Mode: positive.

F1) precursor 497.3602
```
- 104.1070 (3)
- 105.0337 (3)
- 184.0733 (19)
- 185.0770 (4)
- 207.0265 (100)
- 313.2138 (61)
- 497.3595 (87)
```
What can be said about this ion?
The ion is C30H50NaO4+. This ion alone may not settle the call. Retention 369 s.

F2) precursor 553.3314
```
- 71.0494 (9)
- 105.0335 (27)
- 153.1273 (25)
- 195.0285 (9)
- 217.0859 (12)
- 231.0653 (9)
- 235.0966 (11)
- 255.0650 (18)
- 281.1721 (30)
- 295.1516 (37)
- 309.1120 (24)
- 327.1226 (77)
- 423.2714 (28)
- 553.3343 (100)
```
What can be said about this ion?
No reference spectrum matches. Formula: undetermined. By mass alone: 153.1273 C10H17O+, 71.0494 C4H7O+. Retention 351 s.

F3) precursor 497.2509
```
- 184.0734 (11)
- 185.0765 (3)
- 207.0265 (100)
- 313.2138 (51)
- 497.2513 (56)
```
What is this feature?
Ion formula probably C27H38NaO7+. Retention 369 s.

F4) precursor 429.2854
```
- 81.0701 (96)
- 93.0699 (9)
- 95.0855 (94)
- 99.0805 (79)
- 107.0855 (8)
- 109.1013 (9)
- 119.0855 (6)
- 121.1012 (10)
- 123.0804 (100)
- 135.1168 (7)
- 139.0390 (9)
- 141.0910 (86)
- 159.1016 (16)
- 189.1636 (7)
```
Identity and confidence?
Fragment formulas: 159.1016 C8H15O3+, 141.0910 C8H13O2+, 123.0804 C8H11O+, 99.0805 C6H11O+, 95.0855 C7H11+, 81.0701 C6H9+. Ion formula probably C23H41O7+. Retention 368 s.

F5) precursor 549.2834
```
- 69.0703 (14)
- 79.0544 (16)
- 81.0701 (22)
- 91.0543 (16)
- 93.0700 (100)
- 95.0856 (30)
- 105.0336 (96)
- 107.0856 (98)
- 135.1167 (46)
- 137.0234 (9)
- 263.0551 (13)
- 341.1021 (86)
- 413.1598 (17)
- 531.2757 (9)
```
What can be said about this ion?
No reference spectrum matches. Tentative formulas, best first: C33H41O7+, score 0.55. Assuming C33H41O7+: assigned ions: 107.0856 C8H11+, 93.0700 C7H9+. Retention 365 s.

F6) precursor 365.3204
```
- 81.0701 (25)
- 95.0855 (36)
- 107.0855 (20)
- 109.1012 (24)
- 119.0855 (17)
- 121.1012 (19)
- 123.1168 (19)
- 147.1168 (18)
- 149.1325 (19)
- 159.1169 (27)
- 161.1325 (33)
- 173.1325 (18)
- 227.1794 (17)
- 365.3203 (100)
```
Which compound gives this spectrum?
Peaks explained: 161.1325 C12H17+, 159.1169 C12H15+, 109.1012 C8H13+, 107.0855 C8H11+, 95.0855 C7H11+, 81.0701 C6H9+. Ion formula probably C27H41+. Retention 346 s.

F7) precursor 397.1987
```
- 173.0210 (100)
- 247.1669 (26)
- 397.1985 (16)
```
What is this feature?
Assigned ions: 247.1669 C14H24NaO2+, 173.0210 C8H6NaO3+. C22H30NaO5+; most likely C22H30O5 as [M+Na]+. No structure assigned. Retention 355 s.

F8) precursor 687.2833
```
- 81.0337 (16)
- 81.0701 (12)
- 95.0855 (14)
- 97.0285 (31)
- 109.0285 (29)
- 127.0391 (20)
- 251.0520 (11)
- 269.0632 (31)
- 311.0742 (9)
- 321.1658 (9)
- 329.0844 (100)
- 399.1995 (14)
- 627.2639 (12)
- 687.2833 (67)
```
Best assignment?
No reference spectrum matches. Tentative formulas, best first: C30H48NaO16+, score 0.23. By mass alone: 127.0391 C6H7O3+, 109.0285 C6H5O2+, 97.0285 C5H5O2+, 95.0855 C7H11+, 81.0701 C6H9+, 81.0337 C5H5O+. Retention 364 s.

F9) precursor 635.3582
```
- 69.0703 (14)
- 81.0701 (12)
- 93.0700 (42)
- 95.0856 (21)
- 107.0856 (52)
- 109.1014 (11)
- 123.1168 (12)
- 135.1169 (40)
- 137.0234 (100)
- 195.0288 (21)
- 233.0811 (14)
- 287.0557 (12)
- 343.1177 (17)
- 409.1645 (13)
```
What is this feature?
Main product ions: 137.0234 C7H5O3+, 107.0856 C8H11+. C38H51O8+; most likely C38H50O8 as [M+H]+. No structure assigned. Retention 366 s.

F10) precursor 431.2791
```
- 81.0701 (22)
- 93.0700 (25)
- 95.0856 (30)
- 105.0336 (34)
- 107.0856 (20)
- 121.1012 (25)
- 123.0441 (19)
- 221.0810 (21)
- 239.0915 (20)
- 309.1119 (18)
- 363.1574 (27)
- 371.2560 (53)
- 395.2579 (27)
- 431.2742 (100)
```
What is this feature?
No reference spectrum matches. Formula: undetermined. Mass differences fit 2 H2O to 395.2579. By mass alone: 123.0441 C7H7O2+, 107.0856 C8H11+, 95.0856 C7H11+, 93.0700 C7H9+, 81.0701 C6H9+. Retention 359 s.

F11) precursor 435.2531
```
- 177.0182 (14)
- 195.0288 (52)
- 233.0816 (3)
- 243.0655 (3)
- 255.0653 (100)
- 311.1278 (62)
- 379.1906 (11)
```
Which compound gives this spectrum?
Fragments: 311.1278 C19H19O4+, 255.0653 C15H11O4+, 177.0182 C9H5O4+. C28H35O4+; most likely C28H34O4 as [M+H]+. No structure assigned. Likely class: Benzene and substituted derivatives. Retention 362 s.

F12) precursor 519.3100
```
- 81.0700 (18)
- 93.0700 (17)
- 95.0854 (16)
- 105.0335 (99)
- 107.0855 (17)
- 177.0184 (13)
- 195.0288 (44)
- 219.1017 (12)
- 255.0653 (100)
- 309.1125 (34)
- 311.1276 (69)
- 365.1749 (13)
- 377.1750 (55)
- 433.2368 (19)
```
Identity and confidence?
Fragments: 377.1750 C24H25O4+, 311.1276 C19H19O4+, 255.0653 C15H11O4+, 105.0335 C7H5O+. C33H43O5+; most likely C33H42O5 as [M+H]+. No structure assigned. Retention 347 s.

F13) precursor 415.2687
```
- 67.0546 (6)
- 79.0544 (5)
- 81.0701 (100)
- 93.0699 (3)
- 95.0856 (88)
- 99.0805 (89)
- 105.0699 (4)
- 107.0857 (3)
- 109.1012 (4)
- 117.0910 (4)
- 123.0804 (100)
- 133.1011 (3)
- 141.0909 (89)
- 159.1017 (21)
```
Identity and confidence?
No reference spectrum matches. Tentative formulas, best first: C22H39O7+, score 0.90. The first would be C22H38O7 as [M+H]+. Assuming C22H39O7+: peaks explained: 123.0804 C8H11O+, 99.0805 C6H11O+, 81.0701 C6H9+. Retention 356 s.

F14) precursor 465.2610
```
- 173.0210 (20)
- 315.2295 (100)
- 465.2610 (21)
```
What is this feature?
Main product ions: 315.2295 C19H32NaO2+, 173.0210 C8H6NaO3+. Ion formula probably C27H38NaO5+. Retention 365 s.

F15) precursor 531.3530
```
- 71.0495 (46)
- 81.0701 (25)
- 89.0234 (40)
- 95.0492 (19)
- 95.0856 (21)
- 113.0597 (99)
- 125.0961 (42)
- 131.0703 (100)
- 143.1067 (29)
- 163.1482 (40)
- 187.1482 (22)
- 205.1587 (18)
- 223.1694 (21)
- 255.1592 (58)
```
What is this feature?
Fragments: 131.0703 C6H11O3+, 113.0597 C6H9O2+. C28H51O9+; most likely C28H50O9 as [M+H]+. No structure assigned. Retention 358 s.

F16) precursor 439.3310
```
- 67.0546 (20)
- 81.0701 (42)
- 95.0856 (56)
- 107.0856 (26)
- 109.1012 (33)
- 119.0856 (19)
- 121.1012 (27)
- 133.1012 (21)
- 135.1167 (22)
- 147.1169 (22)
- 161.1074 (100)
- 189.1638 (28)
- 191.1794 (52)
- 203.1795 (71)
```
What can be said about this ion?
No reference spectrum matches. Tentative formulas, best first: C28H43N2O2+, score 0.22. By mass alone: 161.1074 C10H13N2+, 147.1169 C11H15+, 119.0856 C9H11+, 109.1012 C8H13+, 107.0856 C8H11+, 95.0856 C7H11+, 81.0701 C6H9+, 67.0546 C5H7+. Retention 361 s.

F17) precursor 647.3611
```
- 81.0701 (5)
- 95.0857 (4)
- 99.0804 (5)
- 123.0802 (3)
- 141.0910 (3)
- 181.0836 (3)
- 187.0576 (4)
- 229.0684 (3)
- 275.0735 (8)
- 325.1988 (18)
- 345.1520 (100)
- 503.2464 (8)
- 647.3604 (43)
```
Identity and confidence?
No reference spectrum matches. Formula: undetermined. By mass alone: 81.0701 C6H9+. Retention 351 s.

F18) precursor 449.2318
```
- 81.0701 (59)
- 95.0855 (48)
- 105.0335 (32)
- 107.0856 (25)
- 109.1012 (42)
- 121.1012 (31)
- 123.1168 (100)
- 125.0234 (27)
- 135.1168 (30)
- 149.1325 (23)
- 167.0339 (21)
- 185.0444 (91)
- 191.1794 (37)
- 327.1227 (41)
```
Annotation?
Fragment formulas: 185.0444 C8H9O5+, 123.1168 C9H15+, 81.0701 C6H9+. Ion formula probably C28H33O5+. Retention 369 s.

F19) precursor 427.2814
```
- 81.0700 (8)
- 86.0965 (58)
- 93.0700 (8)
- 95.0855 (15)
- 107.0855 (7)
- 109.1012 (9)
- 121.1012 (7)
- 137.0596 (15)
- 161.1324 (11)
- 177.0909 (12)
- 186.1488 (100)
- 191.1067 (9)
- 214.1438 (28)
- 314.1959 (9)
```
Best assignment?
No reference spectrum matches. Tentative formulas, best first: C22H39N2O6+, score 0.63. The first would be C22H38N2O6 as [M+H]+. Assuming C22H39N2O6+: fragment formulas: 186.1488 C10H20NO2+, 86.0965 C5H12N+. Retention 353 s.

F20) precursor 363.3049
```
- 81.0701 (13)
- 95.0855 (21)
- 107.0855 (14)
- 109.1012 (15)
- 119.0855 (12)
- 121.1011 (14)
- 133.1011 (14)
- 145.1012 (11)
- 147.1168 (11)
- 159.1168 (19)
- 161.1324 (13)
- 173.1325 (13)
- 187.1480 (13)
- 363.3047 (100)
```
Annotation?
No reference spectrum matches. Tentative formulas, best first: C27H39+, score 0.88. Assuming C27H39+: assigned ions: 161.1324 C12H17+, 159.1168 C12H15+, 109.1012 C8H13+, 107.0855 C8H11+, 95.0855 C7H11+, 81.0701 C6H9+. Retention 369 s.

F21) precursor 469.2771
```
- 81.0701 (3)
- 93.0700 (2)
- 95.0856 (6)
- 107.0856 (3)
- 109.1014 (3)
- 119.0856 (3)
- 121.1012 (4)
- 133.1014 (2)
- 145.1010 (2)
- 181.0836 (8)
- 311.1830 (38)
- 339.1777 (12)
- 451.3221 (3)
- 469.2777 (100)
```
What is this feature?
Ion formula probably C23H42NaO8+. This ion alone may not settle the call. Retention 358 s.

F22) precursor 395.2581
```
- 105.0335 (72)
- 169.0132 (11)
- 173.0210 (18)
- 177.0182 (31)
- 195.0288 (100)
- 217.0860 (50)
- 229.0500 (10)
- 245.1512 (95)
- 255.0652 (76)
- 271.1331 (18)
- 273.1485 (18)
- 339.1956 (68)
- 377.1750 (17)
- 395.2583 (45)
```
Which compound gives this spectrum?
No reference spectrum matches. Formula: undetermined. Mass differences fit C4H8 to 339.1956. Retention 343 s.

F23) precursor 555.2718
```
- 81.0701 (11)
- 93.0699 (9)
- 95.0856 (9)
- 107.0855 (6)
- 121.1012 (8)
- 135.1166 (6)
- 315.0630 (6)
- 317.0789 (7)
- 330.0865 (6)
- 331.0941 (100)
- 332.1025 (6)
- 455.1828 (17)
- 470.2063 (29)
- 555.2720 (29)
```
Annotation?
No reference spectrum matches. Tentative formulas, best first: C28H44O9P+, score 0.36. By mass alone: 107.0855 C8H11+, 95.0856 C7H11+, 93.0699 C7H9+, 81.0701 C6H9+. Retention 352 s.

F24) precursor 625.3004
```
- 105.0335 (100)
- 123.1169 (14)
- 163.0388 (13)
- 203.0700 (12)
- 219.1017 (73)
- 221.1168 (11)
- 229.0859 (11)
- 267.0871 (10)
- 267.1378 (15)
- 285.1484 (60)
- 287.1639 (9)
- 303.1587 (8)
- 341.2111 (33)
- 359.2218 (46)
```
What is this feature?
Peaks explained: 285.1484 C18H21O3+, 219.1017 C13H15O3+, 105.0335 C7H5O+. Ion formula probably C35H45O10+. Retention 346 s.

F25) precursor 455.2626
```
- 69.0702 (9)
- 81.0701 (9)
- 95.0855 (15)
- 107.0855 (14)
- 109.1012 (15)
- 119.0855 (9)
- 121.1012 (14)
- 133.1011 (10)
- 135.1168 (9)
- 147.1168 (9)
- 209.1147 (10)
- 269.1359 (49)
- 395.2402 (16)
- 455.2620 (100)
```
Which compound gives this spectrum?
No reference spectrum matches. Formula: undetermined. By mass alone: 147.1168 C11H15+, 119.0855 C9H11+, 109.1012 C8H13+, 107.0855 C8H11+, 95.0855 C7H11+, 81.0701 C6H9+, 69.0702 C5H9+. Retention 354 s.

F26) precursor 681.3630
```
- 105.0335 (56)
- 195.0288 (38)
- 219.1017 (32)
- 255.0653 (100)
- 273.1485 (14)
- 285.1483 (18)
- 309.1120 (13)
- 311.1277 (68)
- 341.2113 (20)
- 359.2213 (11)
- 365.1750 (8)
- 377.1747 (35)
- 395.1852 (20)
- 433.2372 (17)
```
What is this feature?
Peaks explained: 311.1277 C19H19O4+, 255.0653 C15H11O4+. Ion formula probably C39H53O10+. Retention 344 s.

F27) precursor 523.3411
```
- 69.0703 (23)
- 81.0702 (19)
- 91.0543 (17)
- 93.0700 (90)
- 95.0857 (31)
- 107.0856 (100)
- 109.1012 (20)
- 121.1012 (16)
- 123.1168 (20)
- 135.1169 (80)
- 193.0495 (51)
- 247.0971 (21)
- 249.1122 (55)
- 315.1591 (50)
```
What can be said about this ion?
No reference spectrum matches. Tentative formulas, best first: C33H47O5+, score 0.76. By mass alone: 123.1168 C9H15+, 109.1012 C8H13+, 107.0856 C8H11+, 95.0857 C7H11+, 93.0700 C7H9+, 91.0543 C7H7+, 81.0702 C6H9+, 69.0703 C5H9+. Possible markers: 91.0543 (benzyl or tropylium). Retention 370 s.

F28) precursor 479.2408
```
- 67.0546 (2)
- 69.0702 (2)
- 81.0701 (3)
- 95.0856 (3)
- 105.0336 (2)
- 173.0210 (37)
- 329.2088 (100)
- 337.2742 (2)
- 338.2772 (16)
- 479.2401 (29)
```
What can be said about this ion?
Fragment formulas: 329.2088 C19H30NaO3+, 173.0210 C8H6NaO3+. C27H36NaO6+; most likely C27H36O6 as [M+Na]+. No structure assigned. Retention 356 s.

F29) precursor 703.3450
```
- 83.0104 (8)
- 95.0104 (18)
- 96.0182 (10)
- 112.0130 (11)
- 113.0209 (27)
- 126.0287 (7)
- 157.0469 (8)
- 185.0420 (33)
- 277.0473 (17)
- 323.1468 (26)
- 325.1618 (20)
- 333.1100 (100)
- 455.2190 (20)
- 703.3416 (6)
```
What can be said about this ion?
Ion formula probably C39H52NaO10+. This ion alone may not settle the call. Retention 347 s.

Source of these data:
Source given for the study: environmental samples
MS platform: Q Exactive
Study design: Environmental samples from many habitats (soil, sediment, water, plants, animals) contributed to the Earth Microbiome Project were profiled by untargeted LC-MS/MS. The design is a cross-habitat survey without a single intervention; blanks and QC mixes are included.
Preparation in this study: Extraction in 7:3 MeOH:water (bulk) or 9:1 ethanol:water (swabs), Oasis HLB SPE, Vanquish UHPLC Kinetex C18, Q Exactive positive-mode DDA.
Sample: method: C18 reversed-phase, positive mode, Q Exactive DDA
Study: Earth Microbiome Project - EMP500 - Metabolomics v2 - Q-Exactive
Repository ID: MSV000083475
